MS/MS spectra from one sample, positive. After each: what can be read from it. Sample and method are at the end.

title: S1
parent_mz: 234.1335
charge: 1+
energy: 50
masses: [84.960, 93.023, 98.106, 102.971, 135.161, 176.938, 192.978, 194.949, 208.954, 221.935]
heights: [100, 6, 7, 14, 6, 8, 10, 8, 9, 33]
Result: Ion formula probably C10H20NO5+. Some main peaks are unassigned, so the spectrum may be mixed. Elutes at 225 s.

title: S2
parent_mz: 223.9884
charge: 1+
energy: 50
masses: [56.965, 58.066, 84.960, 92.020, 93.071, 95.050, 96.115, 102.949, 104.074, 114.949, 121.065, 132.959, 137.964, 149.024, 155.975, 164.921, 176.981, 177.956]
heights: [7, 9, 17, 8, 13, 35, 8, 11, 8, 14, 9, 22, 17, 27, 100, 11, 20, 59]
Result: Reads as inorganic or metal-containing ion. Elutes at 226 s.

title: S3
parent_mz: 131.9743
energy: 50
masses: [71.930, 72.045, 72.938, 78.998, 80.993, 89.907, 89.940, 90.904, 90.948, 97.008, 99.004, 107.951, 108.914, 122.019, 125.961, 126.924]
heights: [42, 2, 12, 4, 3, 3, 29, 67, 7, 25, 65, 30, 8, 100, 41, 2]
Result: Reads as inorganic or metal-containing ion. Elutes at 226 s.

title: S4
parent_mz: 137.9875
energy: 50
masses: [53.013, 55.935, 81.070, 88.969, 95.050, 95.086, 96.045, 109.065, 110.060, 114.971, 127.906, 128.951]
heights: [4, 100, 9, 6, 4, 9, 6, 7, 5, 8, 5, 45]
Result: Reads as inorganic or metal-containing ion. Elutes at 226 s.

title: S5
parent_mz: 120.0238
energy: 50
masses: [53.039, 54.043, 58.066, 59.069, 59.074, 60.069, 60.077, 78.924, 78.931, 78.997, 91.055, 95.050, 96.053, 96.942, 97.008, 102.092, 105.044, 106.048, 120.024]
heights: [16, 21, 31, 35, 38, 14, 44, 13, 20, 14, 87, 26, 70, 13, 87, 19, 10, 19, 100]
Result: No annotation. Elutes at 226 s.

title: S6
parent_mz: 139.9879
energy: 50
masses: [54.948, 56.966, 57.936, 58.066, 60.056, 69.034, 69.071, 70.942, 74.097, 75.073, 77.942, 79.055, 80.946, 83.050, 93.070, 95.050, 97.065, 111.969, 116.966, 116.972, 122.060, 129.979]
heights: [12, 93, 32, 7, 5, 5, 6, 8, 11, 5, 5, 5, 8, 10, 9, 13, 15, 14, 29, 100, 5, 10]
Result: Reads as inorganic or metal-containing ion. This scan alone may not settle the call. The spectrum may be mixed. Elutes at 229 s.

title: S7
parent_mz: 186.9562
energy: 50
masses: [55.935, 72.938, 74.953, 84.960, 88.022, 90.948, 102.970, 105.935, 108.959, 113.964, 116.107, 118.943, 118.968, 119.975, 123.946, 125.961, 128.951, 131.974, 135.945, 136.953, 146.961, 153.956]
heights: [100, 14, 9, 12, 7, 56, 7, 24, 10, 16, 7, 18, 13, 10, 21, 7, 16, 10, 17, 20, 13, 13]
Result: Reads as inorganic or metal-containing ion. Elutes at 230 s.

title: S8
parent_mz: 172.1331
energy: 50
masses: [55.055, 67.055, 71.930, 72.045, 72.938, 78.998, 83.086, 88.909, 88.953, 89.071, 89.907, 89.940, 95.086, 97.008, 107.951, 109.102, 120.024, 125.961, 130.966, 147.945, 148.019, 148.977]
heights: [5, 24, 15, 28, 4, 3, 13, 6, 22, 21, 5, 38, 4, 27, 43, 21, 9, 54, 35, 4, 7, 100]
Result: Composition C9H18NO2+; not identified further. Some main peaks are unassigned, so the spectrum may be mixed. The spectrum may be mixed. Elutes at 231 s.

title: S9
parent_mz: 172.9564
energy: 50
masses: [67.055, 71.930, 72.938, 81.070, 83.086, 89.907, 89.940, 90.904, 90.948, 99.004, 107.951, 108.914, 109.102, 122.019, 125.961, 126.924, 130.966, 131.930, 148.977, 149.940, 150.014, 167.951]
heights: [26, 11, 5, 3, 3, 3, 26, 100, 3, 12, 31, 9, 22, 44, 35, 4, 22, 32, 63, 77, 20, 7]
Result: Reads as inorganic or metal-containing ion. Elutes at 232 s.

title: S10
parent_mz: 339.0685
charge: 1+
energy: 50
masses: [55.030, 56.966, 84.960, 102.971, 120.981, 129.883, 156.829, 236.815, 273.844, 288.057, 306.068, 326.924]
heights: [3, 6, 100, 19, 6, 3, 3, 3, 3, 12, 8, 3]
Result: Reads as inorganic or metal-containing ion. Elutes at 233 s.

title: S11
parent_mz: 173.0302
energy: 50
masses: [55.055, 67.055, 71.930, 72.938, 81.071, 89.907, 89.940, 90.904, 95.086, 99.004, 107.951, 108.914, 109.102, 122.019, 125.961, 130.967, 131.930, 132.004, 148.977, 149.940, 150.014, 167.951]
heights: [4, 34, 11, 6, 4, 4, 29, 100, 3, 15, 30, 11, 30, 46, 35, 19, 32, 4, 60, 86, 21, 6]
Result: Reads as inorganic or metal-containing ion. The spectrum may be mixed. Elutes at 234 s.

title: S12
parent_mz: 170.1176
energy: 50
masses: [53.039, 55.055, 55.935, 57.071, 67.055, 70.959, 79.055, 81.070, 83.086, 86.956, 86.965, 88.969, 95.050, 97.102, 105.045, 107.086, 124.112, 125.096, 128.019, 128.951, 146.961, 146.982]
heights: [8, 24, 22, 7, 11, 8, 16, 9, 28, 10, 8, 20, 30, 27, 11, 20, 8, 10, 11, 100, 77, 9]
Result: Composition C9H16NO2+; not identified further. Some main peaks are unassigned, so the spectrum may be mixed. The spectrum may be mixed. Elutes at 234 s.

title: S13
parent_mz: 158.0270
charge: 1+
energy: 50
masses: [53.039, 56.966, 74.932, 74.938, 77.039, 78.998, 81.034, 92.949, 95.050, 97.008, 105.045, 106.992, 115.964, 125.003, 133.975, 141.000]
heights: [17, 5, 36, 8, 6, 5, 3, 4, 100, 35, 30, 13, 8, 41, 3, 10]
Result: Composition C6H8NO2S+; not identified further. Some main peaks are unassigned, so the spectrum may be mixed. Elutes at 234 s.

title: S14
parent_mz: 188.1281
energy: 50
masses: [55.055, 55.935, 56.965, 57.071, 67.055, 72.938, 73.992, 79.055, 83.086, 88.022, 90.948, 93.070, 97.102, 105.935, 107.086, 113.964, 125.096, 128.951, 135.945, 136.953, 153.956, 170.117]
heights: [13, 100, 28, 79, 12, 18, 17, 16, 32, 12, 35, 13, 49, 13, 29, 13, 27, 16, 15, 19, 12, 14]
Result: Composition C9H18NO3+; not identified further. Some main peaks are unassigned, so the spectrum may be mixed. The spectrum may be mixed. Elutes at 234 s.

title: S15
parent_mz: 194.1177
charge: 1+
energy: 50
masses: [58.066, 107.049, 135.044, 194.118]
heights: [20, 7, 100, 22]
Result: Tentatively (4-carboxyphenyl)methyl-trimethylazanium, C[N+](C)(C)Cc1ccc(C(=O)O)cc1 (C11H16NO2, [M]+). Elutes at 235 s.
Possible structures for C11H16NO2 [M]+ (probability): (4-carboxyphenyl)methyl-trimethylazanium, C[N+](C)(C)Cc1ccc(C(=O)O)cc1: 58%; (3-carboxyphenyl)methyl-trimethylazanium, C[N+](C)(C)Cc1cccc(C(=O)O)c1: 6%; none of these: 36%
Annotated peaks: 194.118: precursor; 135.044: C8H7O2+ loss of C3H9N; 107.049: C7H7O+ loss of C4H9NO; 58.066: C3H8N+

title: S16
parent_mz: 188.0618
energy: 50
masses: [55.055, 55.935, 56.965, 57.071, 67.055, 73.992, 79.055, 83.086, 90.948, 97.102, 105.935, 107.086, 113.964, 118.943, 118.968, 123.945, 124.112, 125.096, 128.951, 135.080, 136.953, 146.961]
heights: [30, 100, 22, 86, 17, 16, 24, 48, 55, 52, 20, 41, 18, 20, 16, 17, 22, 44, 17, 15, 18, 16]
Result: Not annotated. Elutes at 235 s.

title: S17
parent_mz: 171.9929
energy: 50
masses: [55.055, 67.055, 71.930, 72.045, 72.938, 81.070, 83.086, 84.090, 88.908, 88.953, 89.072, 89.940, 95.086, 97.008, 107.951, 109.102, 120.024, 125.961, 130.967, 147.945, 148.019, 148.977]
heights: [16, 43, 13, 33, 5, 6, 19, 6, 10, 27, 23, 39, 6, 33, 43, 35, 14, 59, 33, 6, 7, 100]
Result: Reads as inorganic or metal-containing ion. Elutes at 236 s.

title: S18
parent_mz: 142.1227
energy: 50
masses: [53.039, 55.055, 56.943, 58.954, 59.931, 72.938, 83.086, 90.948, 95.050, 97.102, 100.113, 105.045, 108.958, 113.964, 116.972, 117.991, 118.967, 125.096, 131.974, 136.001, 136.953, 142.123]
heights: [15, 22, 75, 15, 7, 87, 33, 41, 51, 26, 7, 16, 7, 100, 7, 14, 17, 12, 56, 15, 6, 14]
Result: Ion formula probably C8H16NO+. Possibly formed in the source. Some main peaks are unassigned, so the spectrum may be mixed. The spectrum may be mixed. Elutes at 236 s.

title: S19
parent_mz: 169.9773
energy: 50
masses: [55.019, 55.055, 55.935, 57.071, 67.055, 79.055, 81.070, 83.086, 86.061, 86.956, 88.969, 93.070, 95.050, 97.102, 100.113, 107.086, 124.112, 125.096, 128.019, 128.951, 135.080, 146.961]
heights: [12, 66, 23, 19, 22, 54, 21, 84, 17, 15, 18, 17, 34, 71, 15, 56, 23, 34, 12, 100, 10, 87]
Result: Likely iron adduct ion: FeC4H6N2O2+. This scan alone may not settle the call. The spectrum may be mixed. Elutes at 237 s.

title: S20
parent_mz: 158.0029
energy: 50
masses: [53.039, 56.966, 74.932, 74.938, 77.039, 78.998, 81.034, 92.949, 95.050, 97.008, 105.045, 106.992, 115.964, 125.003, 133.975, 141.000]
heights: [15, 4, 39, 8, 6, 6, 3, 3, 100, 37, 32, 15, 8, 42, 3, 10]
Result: Unknown. The spectrum may be mixed. Elutes at 237 s.

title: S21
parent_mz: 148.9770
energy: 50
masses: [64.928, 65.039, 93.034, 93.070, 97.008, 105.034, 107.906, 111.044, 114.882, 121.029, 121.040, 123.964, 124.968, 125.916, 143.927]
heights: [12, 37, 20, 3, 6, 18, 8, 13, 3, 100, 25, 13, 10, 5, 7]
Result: No confident match or formula. The spectrum may be mixed. Elutes at 237 s.

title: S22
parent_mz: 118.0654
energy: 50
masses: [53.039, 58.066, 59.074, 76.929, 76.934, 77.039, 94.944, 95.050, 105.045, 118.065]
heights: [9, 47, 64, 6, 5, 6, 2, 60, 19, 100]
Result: Composition C8H8N+; not identified further. The spectrum may be mixed. Elutes at 238 s.

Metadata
MS platform: Thermo Q Exactive HF hybrid Orbitrap
Run type: pooled QC
Sample: material: Phytoplankton
Title: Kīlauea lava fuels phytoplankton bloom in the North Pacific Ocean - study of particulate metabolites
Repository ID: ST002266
